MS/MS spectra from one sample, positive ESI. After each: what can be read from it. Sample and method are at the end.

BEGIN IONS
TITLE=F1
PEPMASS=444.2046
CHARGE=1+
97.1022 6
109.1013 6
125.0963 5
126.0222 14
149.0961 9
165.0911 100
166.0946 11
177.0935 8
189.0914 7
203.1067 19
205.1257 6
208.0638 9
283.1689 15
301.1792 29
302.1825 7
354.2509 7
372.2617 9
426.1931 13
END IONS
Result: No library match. Formula: undetermined. Losses from the precursor: H2O to 426.1931. Small ions: 109.1013 C8H13+, 97.1022 C7H13+. Observed at 3.4 min.

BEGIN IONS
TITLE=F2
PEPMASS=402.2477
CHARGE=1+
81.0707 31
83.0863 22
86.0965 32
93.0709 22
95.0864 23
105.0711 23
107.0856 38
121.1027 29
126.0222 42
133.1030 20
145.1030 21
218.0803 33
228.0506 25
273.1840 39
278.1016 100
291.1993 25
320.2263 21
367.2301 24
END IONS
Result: Best ion formula, uncertain: C20H36NO7+. Another ion of the same compound would help confirm this. Observed at 3.4 min.

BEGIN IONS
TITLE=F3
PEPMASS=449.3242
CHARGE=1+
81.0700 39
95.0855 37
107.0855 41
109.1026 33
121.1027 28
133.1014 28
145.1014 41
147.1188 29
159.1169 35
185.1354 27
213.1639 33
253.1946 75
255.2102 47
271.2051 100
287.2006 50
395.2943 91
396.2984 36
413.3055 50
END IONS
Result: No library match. Formula: undetermined. Losses from the precursor: 2 H2O to 413.3055, 3 H2O to 395.2943. Small ions: 159.1169 C12H15+, 145.1014 C11H13+, 133.1014 C10H13+, 107.0855 C8H11+, 95.0855 C7H11+, 81.0700 C6H9+. Observed at 3.4 min.

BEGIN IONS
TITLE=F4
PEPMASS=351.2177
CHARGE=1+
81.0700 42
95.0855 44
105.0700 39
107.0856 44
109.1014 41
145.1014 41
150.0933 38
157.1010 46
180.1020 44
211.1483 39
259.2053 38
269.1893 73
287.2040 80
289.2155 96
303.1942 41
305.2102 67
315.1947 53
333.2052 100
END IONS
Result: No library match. Formula: undetermined. Small ions: 157.1010 C12H13+, 145.1014 C11H13+, 109.1014 C8H13+, 107.0856 C8H11+, 105.0700 C8H9+, 95.0855 C7H11+, 81.0700 C6H9+. Observed at 3.5 min.

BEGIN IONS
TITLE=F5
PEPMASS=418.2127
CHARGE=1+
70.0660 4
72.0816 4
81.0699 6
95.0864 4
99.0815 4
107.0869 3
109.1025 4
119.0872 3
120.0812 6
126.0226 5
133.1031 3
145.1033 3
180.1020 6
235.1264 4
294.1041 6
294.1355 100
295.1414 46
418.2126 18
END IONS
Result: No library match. Formula: undetermined. Small ions: 120.0812 C8H10N+, 81.0699 C6H9+. Observed at 3.5 min.

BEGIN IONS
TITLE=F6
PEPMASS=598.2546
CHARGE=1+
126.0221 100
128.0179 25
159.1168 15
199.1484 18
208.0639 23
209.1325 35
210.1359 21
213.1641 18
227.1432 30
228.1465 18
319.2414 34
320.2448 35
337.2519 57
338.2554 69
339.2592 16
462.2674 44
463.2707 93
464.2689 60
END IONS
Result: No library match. Formula: undetermined. Small ions: 159.1168 C12H15+. Observed at 3.5 min.

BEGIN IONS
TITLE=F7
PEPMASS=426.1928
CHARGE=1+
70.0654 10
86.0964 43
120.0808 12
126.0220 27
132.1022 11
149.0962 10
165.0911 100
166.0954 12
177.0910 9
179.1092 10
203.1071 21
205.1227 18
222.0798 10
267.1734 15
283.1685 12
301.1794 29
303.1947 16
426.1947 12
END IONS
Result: Best ion formula, uncertain: C21H32NO6S+. Observed at 3.5 min.
Fragment ions: 426.1947 C21H32NO6S+ precursor; 303.1947 C19H27O3+; 301.1794 C19H25O3+; 283.1685 C19H23O2+; 267.1734 C19H23O+; 222.0798 C8H16NO4S+; 205.1227 C13H17O2+; 203.1071 C13H15O2+; 179.1092 C8H19O2S+; 177.0910 C11H13O2+; 165.0911 C10H13O2+; 149.0962 C10H13O+; 132.1022 C6H14NO2+; 126.0220 C2H8NO3S+; 120.0808 C8H10N+; 86.0964 C5H12N+; 70.0654 C4H8N+

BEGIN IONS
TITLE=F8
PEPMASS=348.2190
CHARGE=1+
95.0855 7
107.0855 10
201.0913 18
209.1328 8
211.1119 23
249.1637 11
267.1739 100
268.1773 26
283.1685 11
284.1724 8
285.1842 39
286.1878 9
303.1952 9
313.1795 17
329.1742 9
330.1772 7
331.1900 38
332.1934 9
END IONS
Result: Best ion formula, uncertain: C20H30NO4+. A better scan would help confirm this. Observed at 3.5 min.
Possible structures for C20H26O4 [M+NH4]+ (probability): 0.08 15-Hydroxy-7-oxodehydroabietic acid, CC(C)(O)c1ccc2c(c1)C(=O)CC1C(C)(C(=O)O)CCCC21C; 0.03 C=C1C(=O)C23CCC4C(C)(C(=O)O)CCCC4(C)C2=CCC1(O)C3; 0.03 C=C1C(=O)C23CCC4C5(C)CCCC4(OC5=O)C2(C)CCC1(O)C3; 0.86 none of these
Fragment ions: 331.1900 C20H27O4+ loss of NH3; 313.1795 C20H25O3+ loss of H2O + NH3; 303.1952 C19H27O3+ loss of CH3NO; 285.1842 C19H25O2+ loss of CH5NO2; 283.1685 C19H23O2+ loss of CH7NO2; 267.1739 C19H23O+ loss of CH7NO3; 249.1637 C19H21+ loss of CH9NO4; 201.0913 C13H13O2+; 107.0855 C8H11+; 95.0855 C7H11+

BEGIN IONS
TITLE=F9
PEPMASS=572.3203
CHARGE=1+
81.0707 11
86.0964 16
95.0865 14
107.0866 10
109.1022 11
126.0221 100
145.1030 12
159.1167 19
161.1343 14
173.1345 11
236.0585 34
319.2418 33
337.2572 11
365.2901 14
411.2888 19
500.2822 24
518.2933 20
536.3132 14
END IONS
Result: Ion C29H50NO8S+, likely [M+H]+ of C29H49NO8S; structure open. Class: Steroids and steroid derivatives. Observed at 3.5 min.
Fragment ions: 518.2933 C29H44NO5S+ loss of 3 H2O; 500.2822 C29H42NO4S+ loss of H8O4; 411.2888 C27H39O3+; 365.2901 C19H41O6+; 236.0585 C8H14NO5S+; 159.1167 C12H15+; 126.0221 C2H8NO3S+; 109.1022 C8H13+; 107.0866 C8H11+; 95.0865 C7H11+; 86.0964 C5H12N+; 81.0707 C6H9+

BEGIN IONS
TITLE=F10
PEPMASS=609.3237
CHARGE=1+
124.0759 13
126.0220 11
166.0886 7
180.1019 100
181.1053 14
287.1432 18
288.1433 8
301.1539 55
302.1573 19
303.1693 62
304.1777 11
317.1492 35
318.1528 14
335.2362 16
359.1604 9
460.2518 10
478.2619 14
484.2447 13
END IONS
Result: Best ion formula, uncertain: C33H45N4O7+. A better scan would help confirm this. Observed at 3.5 min.
Fragment ions: 484.2447 C26H34N3O6+; 460.2518 C32H32N2O+•; 359.1604 C19H23N2O5+; 335.2362 C24H31O+; 317.1492 C17H21N2O4+; 303.1693 C17H23N2O3+; 301.1539 C17H21N2O3+; 288.1433 C13H22NO6+; 287.1432 C21H19O+; 180.1019 C10H14NO2+; 124.0759 C7H10NO+

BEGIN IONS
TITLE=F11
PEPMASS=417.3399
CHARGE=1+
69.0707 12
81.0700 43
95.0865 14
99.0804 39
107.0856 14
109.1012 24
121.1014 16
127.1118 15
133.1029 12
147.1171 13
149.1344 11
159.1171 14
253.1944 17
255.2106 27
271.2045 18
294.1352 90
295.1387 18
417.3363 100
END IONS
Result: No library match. Formula: undetermined. Small ions: 159.1171 C12H15+, 147.1171 C11H15+, 121.1014 C9H13+, 109.1012 C8H13+, 107.0856 C8H11+, 95.0865 C7H11+, 81.0700 C6H9+, 69.0707 C5H9+. Observed at 3.5 min.

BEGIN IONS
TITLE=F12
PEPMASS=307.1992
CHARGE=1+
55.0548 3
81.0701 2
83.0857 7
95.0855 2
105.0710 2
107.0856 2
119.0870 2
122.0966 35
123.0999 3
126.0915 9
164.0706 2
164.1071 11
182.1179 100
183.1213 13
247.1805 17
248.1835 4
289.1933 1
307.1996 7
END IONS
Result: Best ion formula, uncertain: C17H27N2O3+. Observed at 3.6 min.
Fragment ions: 307.1996 C17H27N2O3+ precursor; 247.1805 C15H23N2O+ loss of C2H4O2; 182.1179 C10H16NO2+; 164.1071 C10H14NO+; 126.0915 C7H12NO+; 122.0966 C8H12N+; 83.0857 C6H11+

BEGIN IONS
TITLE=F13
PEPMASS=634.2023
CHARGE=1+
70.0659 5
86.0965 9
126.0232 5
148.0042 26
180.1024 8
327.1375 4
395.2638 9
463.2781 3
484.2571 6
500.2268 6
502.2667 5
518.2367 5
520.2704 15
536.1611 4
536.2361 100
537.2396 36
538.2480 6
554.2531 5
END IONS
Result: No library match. Formula: undetermined. Small ions: 86.0965 C5H12N+, 70.0659 C4H8N+. Observed at 3.6 min.

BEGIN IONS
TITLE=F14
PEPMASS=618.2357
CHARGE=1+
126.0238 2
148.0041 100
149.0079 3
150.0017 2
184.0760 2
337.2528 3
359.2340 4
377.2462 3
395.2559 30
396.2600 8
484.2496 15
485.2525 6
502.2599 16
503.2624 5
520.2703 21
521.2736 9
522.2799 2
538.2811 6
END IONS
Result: [M+Na]+ of C26H45NO10S2; a weak lead is 3-Sulfocholyltaurine, CC(CCC(=O)NCCS(=O)(=O)O)C1CCC2C3C(O)CC4CC(OS(=O)(=O)O)CCC4(C)C3CC(O)C12C or something close to it. Observed at 3.6 min.
Possible structures for C26H45NO10S2 [M+Na]+ (probability): 0.14 3-Sulfocholyltaurine, CC(CCC(=O)NCCS(=O)(=O)O)C1CCC2C3C(O)CC4CC(OS(=O)(=O)O)CCC4(C)C3CC(O)C12C; 0.09 CC(CCC(=O)NCCS(=O)(=O)O)C1CCC2C3C(OS(=O)(=O)O)CC4CC(O)CCC4(C)C3CC(O)C12C; 0.07 CC(CCC(=O)NCCS(=O)(=O)O)C1CCC2C3C(OS(=O)(=O)O)C(O)C4CC(O)CCC4(C)C3CCC12C; 0.70 none of these
Fragment ions: 538.2811 C26H45NNaO7S+ loss of SO3; 520.2703 C26H43NNaO6S+ loss of H2O4S

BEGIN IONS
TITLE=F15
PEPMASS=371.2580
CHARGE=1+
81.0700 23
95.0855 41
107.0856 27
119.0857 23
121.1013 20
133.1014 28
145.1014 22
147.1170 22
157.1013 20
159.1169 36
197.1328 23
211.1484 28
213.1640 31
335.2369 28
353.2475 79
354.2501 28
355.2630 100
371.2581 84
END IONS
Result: Ion formula C24H35O3+; adduct and structure open. Observed at 3.6 min.
Fragment ions: 371.2581 C24H35O3+ precursor; 353.2475 C24H33O2+ loss of H2O; 335.2369 C24H31O+ loss of 2 H2O; 213.1640 C16H21+; 211.1484 C16H19+; 197.1328 C15H17+; 159.1169 C12H15+; 157.1013 C12H13+; 147.1170 C11H15+; 145.1014 C11H13+; 133.1014 C10H13+; 121.1013 C9H13+; 119.0857 C9H11+; 107.0856 C8H11+; 95.0855 C7H11+; 81.0700 C6H9+

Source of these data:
Organism or sample type: Mus musculus
Instrument: Q-Exactive
Preparation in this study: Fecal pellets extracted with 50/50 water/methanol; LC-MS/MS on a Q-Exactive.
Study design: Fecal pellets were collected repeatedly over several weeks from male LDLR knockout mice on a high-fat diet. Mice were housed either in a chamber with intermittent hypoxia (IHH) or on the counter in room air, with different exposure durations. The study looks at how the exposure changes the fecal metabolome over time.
Genotype: LDLR knockout
Time: collection 3
Dose: 8 weeks
Treatment: intermittent hypoxia (IHH)
Latitude and longitude as deposited: 32.84 N, 117.26 W
Setting: In chamber
Material: feces
Medium: high-fat diet
Cage: 2
Extract: 50/50 water/methanol
Title: Mouse Fecal Metabolites
Keywords: Mouse, Fecal, Feces
